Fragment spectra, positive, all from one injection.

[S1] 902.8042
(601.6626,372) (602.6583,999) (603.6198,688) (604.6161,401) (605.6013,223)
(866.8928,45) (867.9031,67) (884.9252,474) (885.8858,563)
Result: Tentative composition C57H106NO6+. The selected precursor is its M+2 isotope peak. (p = 0.86). Observed at 27.8 min.

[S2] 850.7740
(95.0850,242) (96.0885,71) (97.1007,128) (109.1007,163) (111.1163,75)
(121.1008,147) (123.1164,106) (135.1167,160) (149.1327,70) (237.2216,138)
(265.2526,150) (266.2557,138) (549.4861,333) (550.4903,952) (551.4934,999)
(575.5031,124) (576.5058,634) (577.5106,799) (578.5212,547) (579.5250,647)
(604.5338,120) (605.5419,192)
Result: Ion formula C53H102NO6+; adduct and structure open. The selected precursor is its M+2 isotope peak. Observed at 27.7 min.

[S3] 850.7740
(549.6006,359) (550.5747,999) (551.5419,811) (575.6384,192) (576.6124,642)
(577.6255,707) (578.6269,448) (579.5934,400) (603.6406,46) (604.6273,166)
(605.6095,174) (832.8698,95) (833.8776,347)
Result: Tentative composition C53H102NO6+. The selected precursor is its M+2 isotope peak. Observed at 27.7 min.

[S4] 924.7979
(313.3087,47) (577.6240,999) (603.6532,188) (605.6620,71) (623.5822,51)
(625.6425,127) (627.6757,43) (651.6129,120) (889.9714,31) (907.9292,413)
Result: Tentative composition C59H106NO6+. This scan alone may not settle the call. Observed at 27.9 min.

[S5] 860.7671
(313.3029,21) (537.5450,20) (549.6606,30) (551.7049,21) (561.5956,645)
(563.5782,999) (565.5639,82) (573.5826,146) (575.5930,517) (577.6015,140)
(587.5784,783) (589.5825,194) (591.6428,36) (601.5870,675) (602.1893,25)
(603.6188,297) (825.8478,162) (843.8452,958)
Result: Tentative composition C54H102NO6+. This scan alone may not settle the call. Observed at 27.6 min.

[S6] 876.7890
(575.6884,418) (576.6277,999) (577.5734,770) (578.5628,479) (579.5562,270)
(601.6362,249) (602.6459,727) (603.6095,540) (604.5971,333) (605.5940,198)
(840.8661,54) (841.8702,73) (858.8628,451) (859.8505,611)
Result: Tentative composition C55H104NO6+. The selected precursor is its M+2 isotope peak. Observed at 27.7 min.

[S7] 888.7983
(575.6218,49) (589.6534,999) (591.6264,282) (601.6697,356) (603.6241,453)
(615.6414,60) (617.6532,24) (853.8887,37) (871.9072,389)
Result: Ion formula C56H106NO6+; adduct and structure open. This scan alone may not settle the call. Observed at 28.0 min.

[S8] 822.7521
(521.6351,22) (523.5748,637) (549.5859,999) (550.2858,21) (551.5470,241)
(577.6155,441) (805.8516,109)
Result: Ion formula C51H100NO6+; adduct and structure open. This scan alone may not settle the call. Observed at 27.7 min.

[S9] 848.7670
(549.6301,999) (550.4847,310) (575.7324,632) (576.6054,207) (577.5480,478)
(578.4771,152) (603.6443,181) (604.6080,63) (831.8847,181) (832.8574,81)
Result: Tentative composition C53H102NO6+. Observed at 27.7 min.

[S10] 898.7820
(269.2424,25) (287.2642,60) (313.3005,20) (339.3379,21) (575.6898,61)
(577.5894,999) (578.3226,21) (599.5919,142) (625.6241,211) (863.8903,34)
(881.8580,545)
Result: Tentative composition C57H104NO6+. (p = 0.70). Observed at 27.7 min.
Annotated peaks: 577.5894 = C39H77O2+

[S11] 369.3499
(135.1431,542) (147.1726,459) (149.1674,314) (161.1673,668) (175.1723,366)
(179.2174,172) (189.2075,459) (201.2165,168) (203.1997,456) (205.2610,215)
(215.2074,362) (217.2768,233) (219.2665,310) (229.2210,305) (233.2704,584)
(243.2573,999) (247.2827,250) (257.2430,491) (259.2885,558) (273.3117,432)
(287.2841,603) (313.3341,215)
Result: Tentative composition C27H45+. This scan alone may not settle the call. Much of the strong signal is not assigned to this ion. Observed at 28.0 min.

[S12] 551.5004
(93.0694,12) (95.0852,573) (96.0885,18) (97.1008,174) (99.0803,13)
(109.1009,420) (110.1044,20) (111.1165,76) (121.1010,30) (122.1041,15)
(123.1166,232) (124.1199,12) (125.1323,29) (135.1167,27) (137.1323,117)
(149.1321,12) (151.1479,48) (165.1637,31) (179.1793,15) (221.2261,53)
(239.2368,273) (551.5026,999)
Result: Ion formula C35H67O4+; adduct and structure open. Class: Glycerolipids. (p = 1.00). Observed at 27.8 min.
Annotated peaks: 95.0852 = C7H11+ | 97.1008 = C7H13+ | 109.1009 = C8H13+ | 111.1165 = C8H15+ | 121.1010 = C9H13+ | 123.1166 = C9H15+ | 125.1323 = C9H17+ | 135.1167 = C10H15+ | 137.1323 = C10H17+ | 151.1479 = C11H19+ | 165.1637 = C12H21+ | 221.2261 = C16H29+ | 239.2368 = C16H31O+ | 551.5026 = C35H67O4+ precursor

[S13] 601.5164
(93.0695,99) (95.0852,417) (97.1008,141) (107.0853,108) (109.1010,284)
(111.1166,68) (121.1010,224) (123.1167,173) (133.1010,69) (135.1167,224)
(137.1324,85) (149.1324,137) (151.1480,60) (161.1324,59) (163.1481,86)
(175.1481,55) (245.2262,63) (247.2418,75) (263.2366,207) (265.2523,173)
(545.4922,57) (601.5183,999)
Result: Ion C39H69O4+, likely [M+H-H2O]+ of C39H70O5; structure open. (p = 0.85). Observed at 27.8 min.
Annotated peaks: 93.0695 = C7H9+ | 95.0852 = C7H11+ | 97.1008 = C7H13+ | 107.0853 = C8H11+ | 109.1010 = C8H13+ | 111.1166 = C8H15+ | 121.1010 = C9H13+ | 123.1167 = C9H15+ | 133.1010 = C10H13+ | 135.1167 = C10H15+ | 137.1324 = C10H17+ | 149.1324 = C11H17+ | 151.1480 = C11H19+ | 161.1324 = C12H17+ | 163.1481 = C12H19+ | 175.1481 = C13H19+ | 245.2262 = C18H29+ | 247.2418 = C18H31+ | 263.2366 = C18H31O+ | 265.2523 = C18H33O+ | 545.4922 = C36H65O3+ (loss of C3H4O) | 601.5183 = C39H69O4+ precursor

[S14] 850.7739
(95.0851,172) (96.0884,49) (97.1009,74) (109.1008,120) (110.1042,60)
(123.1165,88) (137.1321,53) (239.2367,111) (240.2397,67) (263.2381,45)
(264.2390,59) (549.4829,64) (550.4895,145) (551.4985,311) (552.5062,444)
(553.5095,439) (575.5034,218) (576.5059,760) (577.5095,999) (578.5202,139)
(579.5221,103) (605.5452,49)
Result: Ion formula C53H102NO6+; adduct and structure open. The selected precursor is its M+2 isotope peak. Observed at 27.9 min.

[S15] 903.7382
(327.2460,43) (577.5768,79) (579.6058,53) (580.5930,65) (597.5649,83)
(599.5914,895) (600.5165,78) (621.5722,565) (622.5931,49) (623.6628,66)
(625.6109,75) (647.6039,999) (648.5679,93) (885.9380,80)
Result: Ion formula C57H100NaO6+; adduct and structure open. This scan alone may not settle the call. Observed at 27.6 min.

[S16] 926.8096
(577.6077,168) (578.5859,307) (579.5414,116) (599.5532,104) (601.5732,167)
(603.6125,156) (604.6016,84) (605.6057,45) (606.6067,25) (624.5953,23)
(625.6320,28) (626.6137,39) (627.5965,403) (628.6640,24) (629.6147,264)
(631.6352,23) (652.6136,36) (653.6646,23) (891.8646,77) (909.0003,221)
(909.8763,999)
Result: Ion formula C59H108NO6+; adduct and structure open. This scan alone may not settle the call. Observed at 27.8 min.

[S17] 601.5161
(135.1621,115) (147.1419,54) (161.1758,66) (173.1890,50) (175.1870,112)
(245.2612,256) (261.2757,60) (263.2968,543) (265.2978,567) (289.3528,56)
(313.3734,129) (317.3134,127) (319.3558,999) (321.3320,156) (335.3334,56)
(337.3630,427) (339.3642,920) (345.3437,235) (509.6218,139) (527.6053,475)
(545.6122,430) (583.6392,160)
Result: Tentative composition C39H69O4+. This scan alone may not settle the call. Observed at 27.9 min.

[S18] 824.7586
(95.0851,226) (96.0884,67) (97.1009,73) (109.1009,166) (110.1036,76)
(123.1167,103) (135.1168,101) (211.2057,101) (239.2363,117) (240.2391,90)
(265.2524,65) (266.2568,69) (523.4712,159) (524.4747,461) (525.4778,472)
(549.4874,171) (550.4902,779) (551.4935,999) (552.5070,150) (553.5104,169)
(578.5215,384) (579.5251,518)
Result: Tentative composition C51H100NO6+. The selected precursor is its M+2 isotope peak. Observed at 27.7 min.

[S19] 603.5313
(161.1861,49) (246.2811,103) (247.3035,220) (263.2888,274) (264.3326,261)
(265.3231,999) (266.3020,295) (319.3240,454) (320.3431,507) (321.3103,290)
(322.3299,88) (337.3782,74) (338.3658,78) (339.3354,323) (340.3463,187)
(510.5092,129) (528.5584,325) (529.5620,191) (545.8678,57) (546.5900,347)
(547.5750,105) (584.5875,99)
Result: Tentative composition C39H71O4+. This scan alone may not settle the call. Observed at 27.8 min.

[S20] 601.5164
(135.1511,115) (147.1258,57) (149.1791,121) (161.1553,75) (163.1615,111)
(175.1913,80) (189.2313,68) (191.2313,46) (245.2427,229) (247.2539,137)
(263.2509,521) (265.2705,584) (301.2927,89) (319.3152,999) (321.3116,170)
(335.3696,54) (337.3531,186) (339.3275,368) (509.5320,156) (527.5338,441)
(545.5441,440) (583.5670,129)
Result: Tentative composition C39H69O4+. This scan alone may not settle the call. Observed at 27.8 min.

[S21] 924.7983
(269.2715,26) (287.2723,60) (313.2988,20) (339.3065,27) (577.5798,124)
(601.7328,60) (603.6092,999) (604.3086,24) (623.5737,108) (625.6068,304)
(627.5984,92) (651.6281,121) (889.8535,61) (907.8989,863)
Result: Tentative composition C59H106NO6+. Observed at 27.7 min.

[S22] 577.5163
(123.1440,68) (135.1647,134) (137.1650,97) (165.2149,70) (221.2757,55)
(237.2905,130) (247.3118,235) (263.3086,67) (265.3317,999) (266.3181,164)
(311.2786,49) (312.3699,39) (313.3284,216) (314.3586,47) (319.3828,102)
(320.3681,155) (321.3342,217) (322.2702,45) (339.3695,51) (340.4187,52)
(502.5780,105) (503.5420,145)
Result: Ion formula C37H69O4+; adduct and structure open. This scan alone may not settle the call. Observed at 27.7 min.

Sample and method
Acquired on: LTQ Velos ETD
Study design: Plasma lipidomics (LC-MS/MS) of people in a rare undiagnosed disease network, their relatives and a reference population without known metabolic disease. The design supports comparing patient and family samples against reference individuals, with blanks and NIST plasma QCs monitoring data quality.
Method: LC-MS/MS lipidomics positive mode
Run type: pooled QC
Data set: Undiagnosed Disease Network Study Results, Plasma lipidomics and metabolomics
